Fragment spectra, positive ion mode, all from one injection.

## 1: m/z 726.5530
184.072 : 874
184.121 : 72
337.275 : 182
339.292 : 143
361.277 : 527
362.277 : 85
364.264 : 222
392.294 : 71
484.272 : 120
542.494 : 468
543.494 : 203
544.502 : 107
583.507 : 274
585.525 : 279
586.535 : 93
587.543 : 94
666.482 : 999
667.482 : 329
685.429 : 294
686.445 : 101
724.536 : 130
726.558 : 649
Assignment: Tentative composition C41H77NO7P+. A better scan would help confirm this. It comes off at 6.2 min.
Peak assignments: m/z 666.482 C38H69NO6P+ (loss of C3H8O); m/z 587.543 C39H71O3+; m/z 585.525 C39H69O3+; m/z 542.494 C36H64NO2+; m/z 337.275 C21H37O3+

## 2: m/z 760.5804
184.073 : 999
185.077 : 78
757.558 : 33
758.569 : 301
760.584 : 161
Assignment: C42H83NO8P+; most likely C42H82NO8P as [M+H]+. No structure assigned. Class: Glycerophospholipids. A better scan would help confirm this. It comes off at 6.2 min.

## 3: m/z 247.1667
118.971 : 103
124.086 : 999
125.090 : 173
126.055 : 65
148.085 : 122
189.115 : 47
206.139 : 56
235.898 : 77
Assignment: Tentative composition C12H19N6+. It comes off at 6.2 min.
Peak assignments: m/z 206.139 C10H16N5+ (loss of C2H3N); m/z 189.115 C10H13N4+ (loss of C2H6N2); m/z 148.085 C8H10N3+ (loss of C4H9N3); m/z 124.086 C6H10N3+

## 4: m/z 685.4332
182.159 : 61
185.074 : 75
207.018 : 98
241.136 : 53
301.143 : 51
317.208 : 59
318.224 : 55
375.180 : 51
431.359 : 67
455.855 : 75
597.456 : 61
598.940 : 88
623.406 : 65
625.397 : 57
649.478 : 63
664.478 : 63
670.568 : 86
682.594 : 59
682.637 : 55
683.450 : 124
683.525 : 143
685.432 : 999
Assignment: Tentative composition C42H63NaO4P+. This ion alone may not settle the call. It comes off at 6.2 min.

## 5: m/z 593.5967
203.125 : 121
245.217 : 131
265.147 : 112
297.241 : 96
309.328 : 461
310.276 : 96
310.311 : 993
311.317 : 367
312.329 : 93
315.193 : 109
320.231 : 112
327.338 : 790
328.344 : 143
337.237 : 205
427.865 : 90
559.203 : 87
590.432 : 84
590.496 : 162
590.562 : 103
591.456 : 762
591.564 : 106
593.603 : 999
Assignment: Tentative composition C38H77N2O2+. It comes off at 6.2 min.
Peak assignments: m/z 593.603 C38H77N2O2+ (precursor); m/z 327.338 C20H43N2O+; m/z 312.329 C20H42NO+; m/z 310.311 C20H40NO+; m/z 310.276 C19H36NO2+; m/z 309.328 C20H41N2+
Ranked candidates for C38H76N2O2 [M+H]+: CCCCCCCCCCCCCCCCCC(=O)NCCNC(=O)CCCCCCCCCCCCCCCCC (0.43); none of these (0.57)

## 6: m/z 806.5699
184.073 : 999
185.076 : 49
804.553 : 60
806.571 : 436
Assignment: C46H81NO8P+; most likely C46H80NO8P as [M+H]+. No structure assigned. It comes off at 6.2 min.

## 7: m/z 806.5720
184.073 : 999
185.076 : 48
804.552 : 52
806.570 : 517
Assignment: C46H81NO8P+; most likely C46H80NO8P as [M+H]+. No structure assigned. It comes off at 6.2 min.

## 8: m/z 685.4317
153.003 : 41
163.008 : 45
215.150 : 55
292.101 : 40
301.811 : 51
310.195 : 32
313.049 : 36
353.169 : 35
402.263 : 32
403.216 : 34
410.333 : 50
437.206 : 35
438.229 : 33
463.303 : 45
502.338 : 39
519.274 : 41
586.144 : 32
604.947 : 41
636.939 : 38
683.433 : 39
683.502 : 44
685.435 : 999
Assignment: Tentative composition C42H63NaO4P+. This ion alone may not settle the call. It comes off at 6.2 min.

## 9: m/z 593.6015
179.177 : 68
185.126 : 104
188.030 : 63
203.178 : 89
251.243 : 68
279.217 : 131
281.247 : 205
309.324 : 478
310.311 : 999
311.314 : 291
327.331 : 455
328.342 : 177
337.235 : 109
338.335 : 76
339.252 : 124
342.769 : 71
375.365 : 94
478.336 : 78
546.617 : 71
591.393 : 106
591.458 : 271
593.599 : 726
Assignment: Tentative composition C38H77N2O2+. It comes off at 6.2 min.
Peak assignments: m/z 593.599 C38H77N2O2+ (precursor); m/z 310.311 C20H40NO+; m/z 309.324 C20H41N2+; m/z 281.247 C18H33O2+; m/z 203.178 C15H23+
Ranked candidates for C38H76N2O2 [M+H]+: CCCCCCCCCCCCCCCCCC(=O)NCCNC(=O)CCCCCCCCCCCCCCCCC (0.38); CC(C)CCCCCCCCCCCCCCC(=O)NCCNC(=O)CCCCCCCCCCCCCCC(C)C (0.09); none of these (0.53)

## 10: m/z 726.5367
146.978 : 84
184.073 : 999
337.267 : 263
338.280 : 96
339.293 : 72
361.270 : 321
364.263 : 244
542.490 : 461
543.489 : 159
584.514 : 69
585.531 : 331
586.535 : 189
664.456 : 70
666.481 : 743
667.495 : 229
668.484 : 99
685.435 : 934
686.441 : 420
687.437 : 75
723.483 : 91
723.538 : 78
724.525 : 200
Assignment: Tentative composition C41H77NO7P+. A better scan would help confirm this. It comes off at 6.2 min.
Peak assignments: m/z 666.481 C38H69NO6P+ (loss of C3H8O); m/z 584.514 C35H71NO3P+; m/z 361.270 C23H37O3+; m/z 338.280 C17H41NO3P+

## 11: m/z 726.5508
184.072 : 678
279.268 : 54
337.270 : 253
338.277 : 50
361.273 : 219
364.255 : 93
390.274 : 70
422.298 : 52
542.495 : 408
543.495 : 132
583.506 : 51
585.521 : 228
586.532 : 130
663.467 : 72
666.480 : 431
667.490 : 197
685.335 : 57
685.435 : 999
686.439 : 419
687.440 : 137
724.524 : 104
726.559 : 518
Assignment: Tentative composition C41H77NO7P+. A better scan would help confirm this. It comes off at 6.2 min.
Peak assignments: m/z 666.480 C38H69NO6P+ (loss of C3H8O); m/z 586.532 C35H73NO3P+; m/z 585.521 C39H69O3+; m/z 542.495 C36H64NO2+; m/z 390.274 C20H41NO4P+; m/z 361.273 C23H37O3+; m/z 337.270 C21H37O3+; m/z 279.268 C19H35O+

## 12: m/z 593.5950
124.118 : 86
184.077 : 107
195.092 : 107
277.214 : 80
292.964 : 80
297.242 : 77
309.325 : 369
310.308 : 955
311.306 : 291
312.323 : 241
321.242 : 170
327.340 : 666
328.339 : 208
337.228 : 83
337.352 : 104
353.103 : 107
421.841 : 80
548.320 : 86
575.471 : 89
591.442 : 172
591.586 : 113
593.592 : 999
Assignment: Tentative composition C38H77N2O2+. It comes off at 6.2 min.
Peak assignments: m/z 593.592 C38H77N2O2+ (precursor); m/z 327.340 C20H43N2O+; m/z 312.323 C20H42NO+; m/z 311.306 C19H39N2O+; m/z 310.308 C20H40NO+; m/z 309.325 C20H41N2+; m/z 277.214 C18H29O2+
Ranked candidates for C38H76N2O2 [M+H]+: CCCCCCCCCCCCCCCCCC(=O)NCCNC(=O)CCCCCCCCCCCCCCCCC (0.38); none of these (0.62)

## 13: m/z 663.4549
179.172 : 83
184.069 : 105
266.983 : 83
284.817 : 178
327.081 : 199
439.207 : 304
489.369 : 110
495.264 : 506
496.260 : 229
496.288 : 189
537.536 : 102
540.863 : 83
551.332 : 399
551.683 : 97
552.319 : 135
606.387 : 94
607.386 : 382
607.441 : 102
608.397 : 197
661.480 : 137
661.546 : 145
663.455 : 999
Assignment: C42H64O4P+; most likely C42H63O4P as [M+H]+. No structure assigned. It comes off at 6.3 min.

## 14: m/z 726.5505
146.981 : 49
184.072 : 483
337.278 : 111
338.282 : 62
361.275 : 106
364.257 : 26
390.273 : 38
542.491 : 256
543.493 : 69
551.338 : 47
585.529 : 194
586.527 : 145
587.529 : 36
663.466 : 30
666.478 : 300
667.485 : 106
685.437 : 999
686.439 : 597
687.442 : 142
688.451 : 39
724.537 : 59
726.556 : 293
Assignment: Tentative composition C41H77NO7P+. A better scan would help confirm this. It comes off at 6.3 min.

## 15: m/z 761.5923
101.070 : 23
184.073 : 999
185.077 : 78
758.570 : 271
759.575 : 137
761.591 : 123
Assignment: Likely the lipid PC 34:1 (C42H82NO8P, [M+H]+). The selected precursor is its M+1 isotope peak. It comes off at 6.3 min.

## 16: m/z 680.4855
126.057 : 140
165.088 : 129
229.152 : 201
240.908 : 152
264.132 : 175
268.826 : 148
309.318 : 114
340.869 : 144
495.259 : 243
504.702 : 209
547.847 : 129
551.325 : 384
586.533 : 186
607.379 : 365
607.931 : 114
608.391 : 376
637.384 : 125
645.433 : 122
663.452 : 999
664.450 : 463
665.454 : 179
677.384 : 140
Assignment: Tentative composition C42H67NO4P+. A better scan would help confirm this. It comes off at 6.3 min.

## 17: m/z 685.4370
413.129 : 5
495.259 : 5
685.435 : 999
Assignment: Composition C42H63NaO4P+; not identified further. This ion alone may not settle the call. It comes off at 6.3 min.
Peak assignments: m/z 685.435 C42H63NaO4P+ (precursor); m/z 495.259 C28H41NaO4P+

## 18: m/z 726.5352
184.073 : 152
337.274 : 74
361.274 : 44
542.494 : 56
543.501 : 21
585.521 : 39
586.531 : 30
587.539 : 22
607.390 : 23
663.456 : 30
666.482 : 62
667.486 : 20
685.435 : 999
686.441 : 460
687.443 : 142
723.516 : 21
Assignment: Tentative composition C41H77NO7P+. A better scan would help confirm this. Some main peaks are unassigned, so the spectrum may be mixed. It comes off at 6.3 min.

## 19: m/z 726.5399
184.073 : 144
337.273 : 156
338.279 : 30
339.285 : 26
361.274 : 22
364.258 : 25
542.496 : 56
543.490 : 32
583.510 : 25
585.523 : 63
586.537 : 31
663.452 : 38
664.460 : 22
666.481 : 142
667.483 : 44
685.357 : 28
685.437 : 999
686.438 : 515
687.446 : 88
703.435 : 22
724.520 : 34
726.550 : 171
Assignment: Tentative composition C41H77NO7P+. A better scan would help confirm this. Some main peaks are unassigned, so the spectrum may be mixed. It comes off at 6.4 min.

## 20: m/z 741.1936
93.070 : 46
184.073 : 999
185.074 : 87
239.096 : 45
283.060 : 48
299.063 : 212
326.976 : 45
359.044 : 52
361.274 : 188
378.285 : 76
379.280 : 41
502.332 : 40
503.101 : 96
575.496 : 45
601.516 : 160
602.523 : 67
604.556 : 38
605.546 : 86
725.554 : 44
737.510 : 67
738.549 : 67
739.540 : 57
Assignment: Reads as siloxane background ion. A better scan would help confirm this. It comes off at 6.4 min.

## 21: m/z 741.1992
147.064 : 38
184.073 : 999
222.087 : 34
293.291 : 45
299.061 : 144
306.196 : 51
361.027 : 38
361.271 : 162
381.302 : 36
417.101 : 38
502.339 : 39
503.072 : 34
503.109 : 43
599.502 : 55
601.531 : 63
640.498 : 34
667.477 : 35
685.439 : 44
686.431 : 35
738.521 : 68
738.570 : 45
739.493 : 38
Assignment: Reads as siloxane background ion. A better scan would help confirm this. It comes off at 6.4 min.

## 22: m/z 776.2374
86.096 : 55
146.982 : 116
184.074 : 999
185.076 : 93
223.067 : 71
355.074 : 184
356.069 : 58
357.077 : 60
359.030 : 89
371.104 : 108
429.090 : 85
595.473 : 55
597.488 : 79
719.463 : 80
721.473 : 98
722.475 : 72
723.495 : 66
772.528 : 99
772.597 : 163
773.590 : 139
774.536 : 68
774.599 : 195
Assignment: Reads as siloxane background ion. A better scan would help confirm this. It comes off at 6.4 min.

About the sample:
Organism: Homo sapiens
Mass spectrometer: maXis
Preparation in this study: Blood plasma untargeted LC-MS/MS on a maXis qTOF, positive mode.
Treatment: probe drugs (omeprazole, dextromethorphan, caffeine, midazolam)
Material: blood plasma
Clinical group: after antibiotics
Method: LC-MS/MS positive mode maXis
Time: 060 min after dosing
Study: INN - Drug Metabolism Blood
